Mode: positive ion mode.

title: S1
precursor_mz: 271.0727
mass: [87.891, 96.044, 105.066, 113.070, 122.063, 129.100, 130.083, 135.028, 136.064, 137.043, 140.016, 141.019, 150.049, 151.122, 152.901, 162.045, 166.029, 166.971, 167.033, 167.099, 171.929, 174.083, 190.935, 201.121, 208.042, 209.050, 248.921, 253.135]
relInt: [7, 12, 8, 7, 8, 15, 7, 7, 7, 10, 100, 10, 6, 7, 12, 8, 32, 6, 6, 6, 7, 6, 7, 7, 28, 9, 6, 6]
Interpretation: Small ions: 151.122 C9H15N2+. Ranked ion formulas (unconfirmed): C11H15N2O4S+ (66% of fragment height). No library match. RT = 0.6 min

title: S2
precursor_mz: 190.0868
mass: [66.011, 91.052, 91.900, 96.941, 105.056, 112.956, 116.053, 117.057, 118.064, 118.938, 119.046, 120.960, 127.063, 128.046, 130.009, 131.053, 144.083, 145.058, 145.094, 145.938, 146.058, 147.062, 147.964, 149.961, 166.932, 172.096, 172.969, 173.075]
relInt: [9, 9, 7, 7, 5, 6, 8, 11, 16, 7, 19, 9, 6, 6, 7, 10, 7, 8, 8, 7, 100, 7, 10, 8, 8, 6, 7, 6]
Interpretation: Best ion formula, uncertain: C11H12NO2+. RT = 1.6 min.
Peak assignments: 118.064 C8H8N+ (C3H4O2 lost); 146.058 C9H8NO+ (C2H4O lost)

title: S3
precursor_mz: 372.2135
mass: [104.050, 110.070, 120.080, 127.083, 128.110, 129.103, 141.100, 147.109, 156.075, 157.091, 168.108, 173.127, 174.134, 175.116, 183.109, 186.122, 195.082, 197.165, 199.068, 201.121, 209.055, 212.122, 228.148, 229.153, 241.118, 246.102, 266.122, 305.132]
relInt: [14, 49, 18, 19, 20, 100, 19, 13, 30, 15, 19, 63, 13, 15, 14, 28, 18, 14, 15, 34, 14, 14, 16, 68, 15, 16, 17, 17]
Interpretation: No formula scored well. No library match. RT = 2.9 min

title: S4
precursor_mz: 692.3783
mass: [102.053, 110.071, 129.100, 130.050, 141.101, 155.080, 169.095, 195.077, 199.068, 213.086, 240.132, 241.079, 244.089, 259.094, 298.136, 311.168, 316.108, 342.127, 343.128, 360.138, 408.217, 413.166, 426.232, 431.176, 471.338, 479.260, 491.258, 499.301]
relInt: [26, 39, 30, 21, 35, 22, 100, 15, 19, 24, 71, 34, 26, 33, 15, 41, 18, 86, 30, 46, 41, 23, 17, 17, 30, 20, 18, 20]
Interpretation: Small ions: 102.053 C4H8NO2+. No formula scored well. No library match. RT = 3.0 min

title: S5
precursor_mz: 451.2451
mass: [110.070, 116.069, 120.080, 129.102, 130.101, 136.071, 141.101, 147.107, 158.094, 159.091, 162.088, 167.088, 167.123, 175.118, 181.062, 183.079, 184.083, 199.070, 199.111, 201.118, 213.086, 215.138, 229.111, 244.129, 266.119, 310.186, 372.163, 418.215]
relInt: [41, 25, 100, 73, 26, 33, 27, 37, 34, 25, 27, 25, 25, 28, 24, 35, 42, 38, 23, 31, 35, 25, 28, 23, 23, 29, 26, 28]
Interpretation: Small ions: 116.069 C5H10NO2+. No formula scored well. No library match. RT = 3.0 min

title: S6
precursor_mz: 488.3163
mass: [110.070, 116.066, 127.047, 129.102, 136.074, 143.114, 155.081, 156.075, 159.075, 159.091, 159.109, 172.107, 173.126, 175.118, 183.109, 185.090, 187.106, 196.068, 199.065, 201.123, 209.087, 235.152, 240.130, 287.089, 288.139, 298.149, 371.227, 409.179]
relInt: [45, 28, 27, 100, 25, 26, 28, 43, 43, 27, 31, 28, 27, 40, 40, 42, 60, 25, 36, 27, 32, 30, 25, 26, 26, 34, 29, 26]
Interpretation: No formula scored well. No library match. RT = 3.2 min

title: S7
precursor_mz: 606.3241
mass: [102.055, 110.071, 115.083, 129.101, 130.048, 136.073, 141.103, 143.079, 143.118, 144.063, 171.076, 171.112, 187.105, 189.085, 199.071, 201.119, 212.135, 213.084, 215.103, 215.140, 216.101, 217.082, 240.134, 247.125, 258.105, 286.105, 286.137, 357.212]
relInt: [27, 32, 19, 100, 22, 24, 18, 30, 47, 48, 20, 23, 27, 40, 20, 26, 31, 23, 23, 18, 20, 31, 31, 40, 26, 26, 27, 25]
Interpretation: Small ions: 143.118 C7H15N2O+, 141.103 C7H13N2O+, 102.055 C4H8NO2+. No formula scored well. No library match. RT = 3.2 min

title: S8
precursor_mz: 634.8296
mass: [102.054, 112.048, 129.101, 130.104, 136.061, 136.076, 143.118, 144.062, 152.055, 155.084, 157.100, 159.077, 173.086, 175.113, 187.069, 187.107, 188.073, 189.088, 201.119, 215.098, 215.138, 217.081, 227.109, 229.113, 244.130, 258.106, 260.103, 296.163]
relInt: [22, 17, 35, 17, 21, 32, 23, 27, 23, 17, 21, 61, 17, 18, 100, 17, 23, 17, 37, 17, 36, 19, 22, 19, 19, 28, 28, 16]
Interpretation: Small ions: 143.118 C7H15N2O+, 102.054 C4H8NO2+. No formula scored well. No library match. RT = 3.4 min

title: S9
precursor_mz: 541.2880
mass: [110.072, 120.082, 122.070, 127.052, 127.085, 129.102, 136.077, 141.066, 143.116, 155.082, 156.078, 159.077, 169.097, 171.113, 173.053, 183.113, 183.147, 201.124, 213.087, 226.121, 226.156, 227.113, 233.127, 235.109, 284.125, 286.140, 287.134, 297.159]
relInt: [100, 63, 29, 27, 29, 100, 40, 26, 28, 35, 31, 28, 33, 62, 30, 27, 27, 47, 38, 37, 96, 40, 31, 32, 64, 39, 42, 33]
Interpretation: Small ions: 173.053 C6H9N2O4+. No formula scored well. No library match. RT = 3.4 min

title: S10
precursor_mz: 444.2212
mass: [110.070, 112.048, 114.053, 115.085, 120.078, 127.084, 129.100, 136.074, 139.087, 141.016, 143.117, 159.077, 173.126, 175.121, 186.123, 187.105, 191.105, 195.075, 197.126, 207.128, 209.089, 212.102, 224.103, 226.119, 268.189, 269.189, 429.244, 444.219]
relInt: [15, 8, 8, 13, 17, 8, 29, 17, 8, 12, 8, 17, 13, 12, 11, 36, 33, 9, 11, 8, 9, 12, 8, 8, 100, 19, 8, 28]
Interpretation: Precursor loses C6H8O6 to 268.189. Small ions: 139.087 C7H11N2O+, 115.085 C5H11N2O+. No formula scored well. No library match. RT = 3.4 min

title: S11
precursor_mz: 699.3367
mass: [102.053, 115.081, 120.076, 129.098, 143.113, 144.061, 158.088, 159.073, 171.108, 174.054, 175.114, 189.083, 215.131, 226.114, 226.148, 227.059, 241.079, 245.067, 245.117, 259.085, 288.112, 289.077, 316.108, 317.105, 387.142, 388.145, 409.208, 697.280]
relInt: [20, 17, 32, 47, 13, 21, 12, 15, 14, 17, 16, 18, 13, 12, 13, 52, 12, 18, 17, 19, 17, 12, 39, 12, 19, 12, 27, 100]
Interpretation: Small ions: 102.053 C4H8NO2+. No formula scored well. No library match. RT = 3.6 min

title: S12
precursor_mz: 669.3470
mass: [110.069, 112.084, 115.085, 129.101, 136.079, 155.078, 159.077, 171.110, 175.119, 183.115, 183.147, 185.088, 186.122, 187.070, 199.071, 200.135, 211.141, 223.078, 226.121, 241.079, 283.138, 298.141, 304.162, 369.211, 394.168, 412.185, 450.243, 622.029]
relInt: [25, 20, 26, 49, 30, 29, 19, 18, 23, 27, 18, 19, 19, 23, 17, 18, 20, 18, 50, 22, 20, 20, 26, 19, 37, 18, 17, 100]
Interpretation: Small ions: 115.085 C5H11N2O+. No formula scored well. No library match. RT = 3.7 min

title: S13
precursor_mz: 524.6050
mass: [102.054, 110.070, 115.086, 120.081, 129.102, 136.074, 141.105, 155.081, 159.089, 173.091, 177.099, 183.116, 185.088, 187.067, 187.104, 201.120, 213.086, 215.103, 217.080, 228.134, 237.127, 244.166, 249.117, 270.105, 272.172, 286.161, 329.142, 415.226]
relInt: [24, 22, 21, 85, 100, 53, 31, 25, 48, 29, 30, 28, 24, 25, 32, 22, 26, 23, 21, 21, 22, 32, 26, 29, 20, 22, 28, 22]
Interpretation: Small ions: 115.086 C5H11N2O+, 102.054 C4H8NO2+. No formula scored well. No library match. RT = 3.8 min

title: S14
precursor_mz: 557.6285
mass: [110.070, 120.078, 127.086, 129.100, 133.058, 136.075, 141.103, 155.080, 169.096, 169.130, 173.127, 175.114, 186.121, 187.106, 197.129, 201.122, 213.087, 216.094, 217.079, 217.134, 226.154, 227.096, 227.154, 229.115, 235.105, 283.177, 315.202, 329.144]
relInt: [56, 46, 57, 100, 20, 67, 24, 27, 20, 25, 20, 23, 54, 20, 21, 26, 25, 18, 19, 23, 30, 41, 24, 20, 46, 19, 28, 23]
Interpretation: No formula scored well. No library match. RT = 4.1 min

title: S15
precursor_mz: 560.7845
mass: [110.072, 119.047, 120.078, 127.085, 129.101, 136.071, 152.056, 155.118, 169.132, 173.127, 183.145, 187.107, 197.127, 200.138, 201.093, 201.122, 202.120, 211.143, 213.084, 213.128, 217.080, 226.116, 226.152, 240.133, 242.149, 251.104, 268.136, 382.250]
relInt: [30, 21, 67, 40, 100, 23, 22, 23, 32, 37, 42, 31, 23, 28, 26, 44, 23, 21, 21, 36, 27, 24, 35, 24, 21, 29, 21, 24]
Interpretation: Small ions: 155.118 C8H15N2O+. No formula scored well. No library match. RT = 4.3 min

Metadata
Species: Homo sapiens
Instrument: maXis
Preparation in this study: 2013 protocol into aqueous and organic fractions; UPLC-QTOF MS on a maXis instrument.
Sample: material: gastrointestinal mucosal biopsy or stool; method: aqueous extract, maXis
Title: Human dataset
Keywords: Human, Gastrointestinal tract
